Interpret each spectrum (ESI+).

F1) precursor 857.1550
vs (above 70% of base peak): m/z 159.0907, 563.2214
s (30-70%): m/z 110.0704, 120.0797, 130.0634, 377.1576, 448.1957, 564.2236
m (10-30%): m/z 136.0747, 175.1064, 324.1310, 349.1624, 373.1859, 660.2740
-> No confident match or formula. Eluted at 225 s.

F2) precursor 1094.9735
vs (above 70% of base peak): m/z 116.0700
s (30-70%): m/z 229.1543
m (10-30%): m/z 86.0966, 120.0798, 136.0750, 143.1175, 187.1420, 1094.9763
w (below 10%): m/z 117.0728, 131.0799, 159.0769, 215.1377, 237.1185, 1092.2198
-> By mass alone: 131.0799 C5H11N2O2+, 116.0700 C5H10NO2+, 86.0966 C5H12N+. Often a marker: 86.0966 (leucine or isoleucine immonium); isomers are possible. Eluted at 289 s.

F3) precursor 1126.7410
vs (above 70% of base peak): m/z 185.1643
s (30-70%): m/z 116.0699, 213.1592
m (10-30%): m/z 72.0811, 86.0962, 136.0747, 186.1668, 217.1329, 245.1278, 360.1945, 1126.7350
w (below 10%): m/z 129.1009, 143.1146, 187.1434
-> By mass alone: 116.0699 C5H10NO2+, 86.0962 C5H12N+, 72.0811 C4H10N+. Often a marker: 86.0962 (leucine or isoleucine immonium); isomers are possible. Eluted at 293 s.

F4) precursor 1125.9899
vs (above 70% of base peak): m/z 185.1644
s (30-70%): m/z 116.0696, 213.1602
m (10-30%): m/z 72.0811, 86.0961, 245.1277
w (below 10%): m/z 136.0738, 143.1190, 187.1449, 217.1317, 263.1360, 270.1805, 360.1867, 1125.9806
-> By mass alone: 143.1190 C7H15N2O+, 116.0696 C5H10NO2+, 86.0961 C5H12N+, 72.0811 C4H10N+. Eluted at 294 s.

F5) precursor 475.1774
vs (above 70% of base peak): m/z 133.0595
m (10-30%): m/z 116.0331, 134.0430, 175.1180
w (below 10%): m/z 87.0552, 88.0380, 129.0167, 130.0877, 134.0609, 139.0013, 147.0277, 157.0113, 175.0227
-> By mass alone: 116.0331 C4H6NO3+, 87.0552 C3H7N2O+. Eluted at 18 s.

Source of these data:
Organism or sample type: Solanum tuberosum
Mass spectrometer: maXis
Study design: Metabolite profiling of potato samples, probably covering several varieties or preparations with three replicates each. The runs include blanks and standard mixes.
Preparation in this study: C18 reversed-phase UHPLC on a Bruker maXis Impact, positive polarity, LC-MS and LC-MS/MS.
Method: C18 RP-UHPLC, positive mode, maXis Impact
Study: Food potato 2018
Tags: Food, potato
Accession: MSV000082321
